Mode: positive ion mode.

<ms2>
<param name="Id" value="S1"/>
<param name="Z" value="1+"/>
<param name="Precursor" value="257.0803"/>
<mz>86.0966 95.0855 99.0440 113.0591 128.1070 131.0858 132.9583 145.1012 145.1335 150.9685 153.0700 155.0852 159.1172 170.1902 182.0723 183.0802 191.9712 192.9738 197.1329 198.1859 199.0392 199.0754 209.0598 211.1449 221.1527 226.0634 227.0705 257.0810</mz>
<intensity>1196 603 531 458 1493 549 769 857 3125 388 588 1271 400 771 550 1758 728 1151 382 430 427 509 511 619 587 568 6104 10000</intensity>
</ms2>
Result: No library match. No confident formula. Neutral losses: CH2O to 227.0705, C2H2O3 to 183.0802. Low-mass fragments fit 155.0852 C12H11+, 145.1012 C11H13+, 131.0858 C10H11+, 128.1070 C7H14NO+, 99.0440 C5H7O2+, 95.0855 C7H11+, 86.0966 C5H12N+. Possible markers: 86.0966 (leucine or isoleucine immonium). Eluted at 496 s.

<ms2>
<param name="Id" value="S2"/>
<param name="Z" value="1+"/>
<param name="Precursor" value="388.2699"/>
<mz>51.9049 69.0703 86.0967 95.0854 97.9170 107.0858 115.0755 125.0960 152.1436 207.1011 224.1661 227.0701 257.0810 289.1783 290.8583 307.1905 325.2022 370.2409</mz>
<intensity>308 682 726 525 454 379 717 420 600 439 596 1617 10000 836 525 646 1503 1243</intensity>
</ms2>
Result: Tentative composition C20H38NO6+. This ion alone may not settle the call. Much of the strong signal is not assigned to this ion. Eluted at 502 s.

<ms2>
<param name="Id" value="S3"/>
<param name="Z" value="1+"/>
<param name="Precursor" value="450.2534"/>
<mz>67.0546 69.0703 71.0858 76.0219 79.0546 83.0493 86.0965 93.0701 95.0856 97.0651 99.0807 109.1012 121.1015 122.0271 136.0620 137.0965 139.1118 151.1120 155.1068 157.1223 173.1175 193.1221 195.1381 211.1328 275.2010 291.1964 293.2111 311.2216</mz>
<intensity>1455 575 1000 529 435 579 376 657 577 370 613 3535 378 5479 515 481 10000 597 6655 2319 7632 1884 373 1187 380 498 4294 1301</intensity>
<annotation>"C5H7+" "C5H9+" "C5H11+" "C2H6NS+" "C6H7+" "C5H7O+" "" "C7H9+" "C7H11+" "" "C6H11O+" "C8H13+" "" "C3H8NO2S+" "" "C9H13O+" "C9H15O+" "C10H15O+" "C9H15O2+" "C9H17O2+" "C9H17O3+" "C12H17O2+" "" "C12H19O3+" "" "C18H27O3+" "C18H29O3+" "C18H31O4+"</annotation>
</ms2>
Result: C21H40NO7S+; most likely C21H39NO7S as [M+H]+. No structure assigned. Estimated probability 0.88. Eluted at 504 s.

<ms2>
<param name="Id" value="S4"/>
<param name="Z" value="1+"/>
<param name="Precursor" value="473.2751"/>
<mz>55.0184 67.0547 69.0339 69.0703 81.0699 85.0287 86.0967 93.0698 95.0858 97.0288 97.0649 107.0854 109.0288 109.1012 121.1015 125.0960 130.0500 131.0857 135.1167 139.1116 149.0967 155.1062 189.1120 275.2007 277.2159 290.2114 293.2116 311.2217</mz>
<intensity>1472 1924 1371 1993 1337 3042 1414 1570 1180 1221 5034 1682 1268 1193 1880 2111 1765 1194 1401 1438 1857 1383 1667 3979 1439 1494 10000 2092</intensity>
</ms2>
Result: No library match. No confident formula. Neutral losses: C6H10O5 to 311.2217, C6H12O6 to 293.2116. Low-mass fragments fit 149.0967 C10H13O+, 139.1116 C9H15O+, 135.1167 C10H15+, 131.0857 C10H11+, 130.0500 C5H8NO3+, 125.0960 C8H13O+, 121.1015 C9H13+, 109.1012 C8H13+, 109.0288 C6H5O2+, 107.0854 C8H11+, 97.0649 C6H9O+, 97.0288 C5H5O2+, 95.0858 C7H11+, 93.0698 C7H9+, 86.0967 C5H12N+, 85.0287 C4H5O2+, 81.0699 C6H9+, 69.0703 C5H9+, 69.0339 C4H5O+, 67.0547 C5H7+, 55.0184 C3H3O+. Eluted at 509 s.

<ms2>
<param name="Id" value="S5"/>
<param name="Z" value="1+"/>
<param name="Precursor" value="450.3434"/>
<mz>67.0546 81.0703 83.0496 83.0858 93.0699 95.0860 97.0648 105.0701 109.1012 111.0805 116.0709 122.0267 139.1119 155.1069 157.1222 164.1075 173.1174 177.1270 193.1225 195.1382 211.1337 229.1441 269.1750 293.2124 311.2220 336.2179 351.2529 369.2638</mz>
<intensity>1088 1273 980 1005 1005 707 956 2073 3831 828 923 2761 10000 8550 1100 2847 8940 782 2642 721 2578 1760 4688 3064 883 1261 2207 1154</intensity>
<annotation>"C5H7+" "C6H9+" "C5H7O+" "C6H11+" "C7H9+" "C7H11+" "C6H9O+" "C8H9+" "C8H13+" "C7H11O+" "" "" "C9H15O+" "C9H15O2+" "C9H17O2+" "C10H14NO+" "C9H17O3+" "C12H17O+" "C12H17O2+" "C12H19O2+" "C12H19O3+" "C12H21O4+" "" "" "" "" "C21H35O4+ (C2H13NO3 lost)" "C21H37O5+ (C2H11NO2 lost)"</annotation>
</ms2>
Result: Tentative composition C23H48NO7+. Estimated probability 0.50. Eluted at 512 s.

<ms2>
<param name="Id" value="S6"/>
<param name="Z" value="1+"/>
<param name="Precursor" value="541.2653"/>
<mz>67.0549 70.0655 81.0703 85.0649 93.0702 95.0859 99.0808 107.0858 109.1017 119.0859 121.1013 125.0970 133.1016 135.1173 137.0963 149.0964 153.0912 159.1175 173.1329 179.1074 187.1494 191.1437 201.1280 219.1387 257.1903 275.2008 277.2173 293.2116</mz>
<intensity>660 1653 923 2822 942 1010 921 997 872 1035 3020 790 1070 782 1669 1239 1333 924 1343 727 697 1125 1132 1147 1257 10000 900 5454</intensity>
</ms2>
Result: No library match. No confident formula. Low-mass fragments fit 173.1329 C13H17+, 159.1175 C12H15+, 149.0964 C10H13O+, 137.0963 C9H13O+, 135.1173 C10H15+, 133.1016 C10H13+, 121.1013 C9H13+, 119.0859 C9H11+, 109.1017 C8H13+, 107.0858 C8H11+, 99.0808 C6H11O+, 95.0859 C7H11+, 93.0702 C7H9+, 85.0649 C5H9O+, 81.0703 C6H9+, 70.0655 C4H8N+, 67.0549 C5H7+. Possible markers: 70.0655 (proline immonium). Eluted at 514 s.

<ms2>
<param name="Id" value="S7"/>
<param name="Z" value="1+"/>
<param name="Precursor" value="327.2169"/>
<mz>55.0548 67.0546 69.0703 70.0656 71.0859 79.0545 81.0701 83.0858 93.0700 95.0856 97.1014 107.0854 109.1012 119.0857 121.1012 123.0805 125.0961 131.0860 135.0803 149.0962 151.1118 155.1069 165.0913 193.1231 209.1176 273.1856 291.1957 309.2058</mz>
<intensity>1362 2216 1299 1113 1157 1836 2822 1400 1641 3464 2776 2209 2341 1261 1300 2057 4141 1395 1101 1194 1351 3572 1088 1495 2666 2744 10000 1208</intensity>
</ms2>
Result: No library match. No confident formula. Neutral losses: H2O to 309.2058, 2 H2O to 291.1957, 3 H2O to 273.1856. Low-mass fragments fit 155.1069 C9H15O2+, 151.1118 C10H15O+, 149.0962 C10H13O+, 135.0803 C9H11O+, 125.0961 C8H13O+, 123.0805 C8H11O+, 121.1012 C9H13+, 119.0857 C9H11+, 109.1012 C8H13+, 107.0854 C8H11+, 97.1014 C7H13+, 95.0856 C7H11+, 93.0700 C7H9+, 83.0858 C6H11+, 81.0701 C6H9+, 79.0545 C6H7+, 71.0859 C5H11+, 70.0656 C4H8N+, 69.0703 C5H9+, 67.0546 C5H7+, 55.0548 C4H7+. Eluted at 514 s.

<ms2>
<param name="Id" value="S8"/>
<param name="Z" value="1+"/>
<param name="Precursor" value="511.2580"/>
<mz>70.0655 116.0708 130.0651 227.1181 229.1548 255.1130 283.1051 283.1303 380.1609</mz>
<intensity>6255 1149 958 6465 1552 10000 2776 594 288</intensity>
<annotation>"C4H8N+" "C5H10NO2+" "C9H8N+" "C14H15N2O+" "C11H21N2O3+" "C15H15N2O2+" "C13H17NO6+•" "" ""</annotation>
</ms2>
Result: C27H35N4O6+; most likely C27H34N4O6 as [M+H]+. No structure assigned. This scan alone may not settle the call. Estimated probability 0.77. Eluted at 514 s.

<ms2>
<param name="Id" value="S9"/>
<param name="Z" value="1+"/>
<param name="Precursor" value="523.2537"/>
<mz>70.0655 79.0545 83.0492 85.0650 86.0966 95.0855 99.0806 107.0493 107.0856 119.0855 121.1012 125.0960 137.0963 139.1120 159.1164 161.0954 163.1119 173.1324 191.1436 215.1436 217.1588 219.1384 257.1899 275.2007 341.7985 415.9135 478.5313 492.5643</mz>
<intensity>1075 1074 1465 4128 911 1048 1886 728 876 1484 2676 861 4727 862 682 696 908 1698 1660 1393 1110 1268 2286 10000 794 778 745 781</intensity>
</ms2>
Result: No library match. No confident formula. Low-mass fragments fit 173.1324 C13H17+, 163.1119 C11H15O+, 159.1164 C12H15+, 139.1120 C9H15O+, 137.0963 C9H13O+, 125.0960 C8H13O+, 121.1012 C9H13+, 119.0855 C9H11+, 107.0856 C8H11+, 107.0493 C7H7O+, 99.0806 C6H11O+, 95.0855 C7H11+, 86.0966 C5H12N+, 85.0650 C5H9O+, 83.0492 C5H7O+, 79.0545 C6H7+, 70.0655 C4H8N+. Eluted at 515 s.

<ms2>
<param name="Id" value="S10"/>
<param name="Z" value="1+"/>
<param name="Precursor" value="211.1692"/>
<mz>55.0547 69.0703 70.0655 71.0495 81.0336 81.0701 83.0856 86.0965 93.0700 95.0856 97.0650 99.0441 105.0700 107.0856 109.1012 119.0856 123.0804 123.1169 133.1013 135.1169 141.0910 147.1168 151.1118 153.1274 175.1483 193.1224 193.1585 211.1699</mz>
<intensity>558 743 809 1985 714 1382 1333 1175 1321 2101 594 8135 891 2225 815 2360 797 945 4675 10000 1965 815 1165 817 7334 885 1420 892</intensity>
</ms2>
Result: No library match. No confident formula. Neutral losses: H2O to 193.1585, 2 H2O to 175.1483. Low-mass fragments fit 153.1274 C10H17O+, 151.1118 C10H15O+, 141.0910 C8H13O2+, 135.1169 C10H15+, 123.1169 C9H15+, 123.0804 C8H11O+, 109.1012 C8H13+, 107.0856 C8H11+, 99.0441 C5H7O2+, 97.0650 C6H9O+, 95.0856 C7H11+, 93.0700 C7H9+, 83.0856 C6H11+, 81.0701 C6H9+, 81.0336 C5H5O+, 71.0495 C4H7O+, 69.0703 C5H9+, 55.0547 C4H7+. Eluted at 516 s.

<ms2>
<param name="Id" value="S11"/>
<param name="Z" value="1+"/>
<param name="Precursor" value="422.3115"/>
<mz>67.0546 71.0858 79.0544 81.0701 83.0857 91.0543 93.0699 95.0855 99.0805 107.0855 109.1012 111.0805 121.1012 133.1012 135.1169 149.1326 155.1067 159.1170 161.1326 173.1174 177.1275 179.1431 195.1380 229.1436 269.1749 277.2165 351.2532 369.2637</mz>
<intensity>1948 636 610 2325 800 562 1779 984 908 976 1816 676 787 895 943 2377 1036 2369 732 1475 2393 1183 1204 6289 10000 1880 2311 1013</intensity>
<annotation>"C5H7+" "C5H11+" "C6H7+" "C6H9+" "C6H11+" "C7H7+" "C7H9+" "C7H11+" "C6H11O+" "C8H11+" "C8H13+" "C7H11O+" "C9H13+" "C10H13+" "C10H15+" "C11H17+" "C9H15O2+" "C12H15+" "C12H17+" "C9H17O3+" "C12H17O+" "C12H19O+" "C12H19O2+" "C12H21O4+" "" "C18H29O2+" "C21H35O4+ (H9NO3 lost)" "C21H37O5+ (2 H2O + NH3 lost)"</annotation>
</ms2>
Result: Tentative composition C21H44NO7+. Estimated probability 0.90. Eluted at 518 s.

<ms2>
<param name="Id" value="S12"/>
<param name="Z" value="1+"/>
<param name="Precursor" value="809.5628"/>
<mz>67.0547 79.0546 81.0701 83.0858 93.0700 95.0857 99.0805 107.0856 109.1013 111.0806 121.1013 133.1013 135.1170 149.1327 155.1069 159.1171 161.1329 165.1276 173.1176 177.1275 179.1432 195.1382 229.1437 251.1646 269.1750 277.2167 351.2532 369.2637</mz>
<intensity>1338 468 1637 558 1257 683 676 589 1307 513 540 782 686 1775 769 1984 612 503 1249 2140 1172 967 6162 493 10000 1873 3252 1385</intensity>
<annotation>"C5H7+" "C6H7+" "C6H9+" "C6H11+" "C7H9+" "C7H11+" "C6H11O+" "C8H11+" "C8H13+" "C7H11O+" "C9H13+" "C10H13+" "C10H15+" "C11H17+" "C9H15O2+" "C12H15+" "C12H17+" "C11H17O+" "C9H17O3+" "C12H17O+" "C12H19O+" "C12H19O2+" "C12H21O4+" "C15H23O3+" "C15H25O4+" "C18H29O2+" "C21H35O4+" "C21H37O5+"</annotation>
</ms2>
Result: Tentative composition C42H81O14+. This ion alone may not settle the call. Estimated probability 0.69. Eluted at 519 s.

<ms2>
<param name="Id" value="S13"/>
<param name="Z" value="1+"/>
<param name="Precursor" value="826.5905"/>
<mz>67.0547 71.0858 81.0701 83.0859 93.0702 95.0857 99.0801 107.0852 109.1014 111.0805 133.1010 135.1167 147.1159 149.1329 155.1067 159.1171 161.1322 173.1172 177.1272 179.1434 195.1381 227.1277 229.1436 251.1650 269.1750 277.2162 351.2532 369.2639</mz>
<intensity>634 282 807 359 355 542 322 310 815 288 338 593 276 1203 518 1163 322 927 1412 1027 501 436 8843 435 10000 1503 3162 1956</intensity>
<annotation>"C5H7+" "" "C6H9+" "" "" "C7H11+" "" "" "C8H13+" "" "" "C10H15+" "" "C11H17+" "C9H15O2+" "C12H15+" "" "C9H17O3+" "C12H17O+" "C12H19O+" "C12H19O2+" "C12H19O4+" "C12H21O4+" "C15H23O3+" "C15H25O4+" "C18H29O2+" "C21H35O4+" "C21H37O5+"</annotation>
</ms2>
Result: Tentative composition C42H84NO14+. This ion alone may not settle the call. Estimated probability 0.73. Eluted at 520 s.

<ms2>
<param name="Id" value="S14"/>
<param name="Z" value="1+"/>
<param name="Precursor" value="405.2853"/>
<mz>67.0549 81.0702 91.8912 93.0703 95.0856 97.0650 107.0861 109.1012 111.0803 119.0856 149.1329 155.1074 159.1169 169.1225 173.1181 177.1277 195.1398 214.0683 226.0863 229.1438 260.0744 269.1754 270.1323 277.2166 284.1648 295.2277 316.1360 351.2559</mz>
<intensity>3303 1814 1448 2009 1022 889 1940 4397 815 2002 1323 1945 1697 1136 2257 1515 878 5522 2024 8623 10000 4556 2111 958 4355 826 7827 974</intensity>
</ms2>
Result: Tentative composition C21H41O7+. This ion alone may not settle the call. Much of the strong signal is not assigned to this ion. Eluted at 520 s.

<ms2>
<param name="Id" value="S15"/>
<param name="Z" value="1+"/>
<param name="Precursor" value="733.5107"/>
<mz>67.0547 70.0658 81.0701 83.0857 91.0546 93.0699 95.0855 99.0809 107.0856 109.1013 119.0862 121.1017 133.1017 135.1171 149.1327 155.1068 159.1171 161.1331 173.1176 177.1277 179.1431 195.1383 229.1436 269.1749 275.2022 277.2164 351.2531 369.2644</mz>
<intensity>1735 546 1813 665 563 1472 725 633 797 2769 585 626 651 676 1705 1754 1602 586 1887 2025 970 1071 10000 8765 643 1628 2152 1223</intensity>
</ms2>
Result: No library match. Formula candidates: C39H73O12+ (score 0.71, explains 100%). The first would be C39H72O12 as [M+H]+. Under C39H73O12+: peaks explained: 369.2644 C21H37O5+, 351.2531 C21H35O4+, 277.2164 C18H29O2+, 269.1749 C15H25O4+, 229.1436 C12H21O4+, 195.1383 C12H19O2+, 179.1431 C12H19O+, 177.1277 C12H17O+, 173.1176 C9H17O3+, 161.1331 C12H17+, 159.1171 C12H15+, 155.1068 C9H15O2+, 149.1327 C11H17+, 135.1171 C10H15+, 133.1017 C10H13+, 121.1017 C9H13+, 119.0862 C9H11+, 109.1013 C8H13+, 107.0856 C8H11+, 99.0809 C6H11O+, 95.0855 C7H11+, 93.0699 C7H9+, 91.0546 C7H7+, 83.0857 C6H11+, 81.0701 C6H9+, 67.0547 C5H7+. Eluted at 521 s.

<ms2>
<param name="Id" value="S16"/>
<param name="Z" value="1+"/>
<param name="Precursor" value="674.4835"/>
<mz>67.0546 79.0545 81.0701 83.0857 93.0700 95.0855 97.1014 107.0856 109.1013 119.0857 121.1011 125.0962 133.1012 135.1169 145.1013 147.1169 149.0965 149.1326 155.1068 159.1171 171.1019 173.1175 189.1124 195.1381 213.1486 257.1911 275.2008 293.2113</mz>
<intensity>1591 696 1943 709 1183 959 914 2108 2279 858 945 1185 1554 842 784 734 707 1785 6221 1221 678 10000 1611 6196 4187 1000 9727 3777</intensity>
<annotation>"C5H7+" "C6H7+" "C6H9+" "C6H11+" "C7H9+" "C7H11+" "C7H13+" "C8H11+" "C8H13+" "C9H11+" "C9H13+" "C8H13O+" "C10H13+" "C10H15+" "C11H13+" "C11H15+" "C10H13O+" "C11H17+" "C9H15O2+" "C12H15+" "C9H15O3+" "C9H17O3+" "C9H17O4+" "C12H19O2+" "C12H21O3+" "C18H25O+" "C18H27O2+" "C18H29O3+"</annotation>
</ms2>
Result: C36H68NO10+; most likely C36H64O10 as [M+NH4]+. No structure assigned. Estimated probability 0.70. Eluted at 524 s.

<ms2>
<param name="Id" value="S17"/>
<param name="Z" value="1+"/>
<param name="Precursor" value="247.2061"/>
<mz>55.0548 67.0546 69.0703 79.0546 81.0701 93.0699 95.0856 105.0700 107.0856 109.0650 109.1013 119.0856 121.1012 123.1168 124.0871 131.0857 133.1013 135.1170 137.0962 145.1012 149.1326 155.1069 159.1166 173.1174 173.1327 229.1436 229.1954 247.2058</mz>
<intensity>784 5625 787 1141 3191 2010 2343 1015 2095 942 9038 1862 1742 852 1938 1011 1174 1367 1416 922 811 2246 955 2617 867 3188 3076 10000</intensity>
<annotation>"C4H7+" "C5H7+" "C5H9+" "C6H7+" "C6H9+" "C7H9+" "C7H11+" "C8H9+" "C8H11+" "C7H9O+" "C8H13+" "C9H11+" "C9H13+" "C9H15+" "" "C10H11+" "C10H13+" "C10H15+" "C9H13O+" "C11H13+" "C11H17+ (C6H10O lost)" "" "C12H15+ (C5H12O lost)" "" "C13H17+ (C4H10O lost)" "" "C17H25+ (H2O lost)" "C17H27O+ precursor"</annotation>
</ms2>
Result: Ion formula C17H27O+; adduct and structure open. Estimated probability 1.00. Eluted at 525 s.

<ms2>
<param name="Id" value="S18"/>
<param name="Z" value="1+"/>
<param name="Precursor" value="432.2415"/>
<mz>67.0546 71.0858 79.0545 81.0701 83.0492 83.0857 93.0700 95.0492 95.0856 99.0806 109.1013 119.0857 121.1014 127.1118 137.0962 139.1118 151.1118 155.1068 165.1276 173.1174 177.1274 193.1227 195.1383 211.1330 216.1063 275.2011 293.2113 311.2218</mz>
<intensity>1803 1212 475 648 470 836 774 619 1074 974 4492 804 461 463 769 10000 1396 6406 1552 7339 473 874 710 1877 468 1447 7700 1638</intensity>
<annotation>"C5H7+" "C5H11+" "C6H7+" "C6H9+" "C5H7O+" "C6H11+" "C7H9+" "C6H7O+" "C7H11+" "C6H11O+" "C8H13+" "C9H11+" "C9H13+" "C8H15O+" "C9H13O+" "C9H15O+" "C10H15O+" "C9H15O2+" "C11H17O+" "C9H17O3+" "C12H17O+" "C12H17O2+" "C12H19O2+" "C12H19O3+" "C10H18NO2S+" "C18H27O2+" "C18H29O3+" "C18H31O4+"</annotation>
</ms2>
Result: Tentative composition C21H38NO6S+. This ion alone may not settle the call. Estimated probability 0.76. Eluted at 525 s.

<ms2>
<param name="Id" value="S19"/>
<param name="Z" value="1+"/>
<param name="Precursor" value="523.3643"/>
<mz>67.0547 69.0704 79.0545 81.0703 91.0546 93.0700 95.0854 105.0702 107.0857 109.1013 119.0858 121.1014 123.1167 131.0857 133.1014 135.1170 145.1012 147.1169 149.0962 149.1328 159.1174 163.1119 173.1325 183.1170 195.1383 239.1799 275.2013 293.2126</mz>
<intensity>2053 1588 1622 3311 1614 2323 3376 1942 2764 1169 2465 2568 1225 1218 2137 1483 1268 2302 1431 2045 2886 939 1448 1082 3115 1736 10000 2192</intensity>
<annotation>"C5H7+" "C5H9+" "C6H7+" "C6H9+" "C7H7+" "C7H9+" "C7H11+" "C8H9+" "C8H11+" "C8H13+" "C9H11+" "C9H13+" "C9H15+" "C10H11+" "C10H13+" "C10H15+" "C11H13+" "C11H15+" "C10H13O+" "C11H17+" "C12H15+" "C11H15O+" "C13H17+" "C14H15+" "C12H19O2+" "C18H23+" "C18H27O2+" ""</annotation>
</ms2>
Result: Tentative composition C30H51O7+. Estimated probability 0.65. Eluted at 527 s.

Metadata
Source: Bacteroides thetaiotaomicron
Acquired on: Q Exactive
Sample metadata: method: C18 reverse phase, positive mode, Q Exactive; treatment: Tomato extract; time: 0 h; strain: VPI-5482; medium: PSB; extract: C18 SPE, methanol-water (1:1)
Title: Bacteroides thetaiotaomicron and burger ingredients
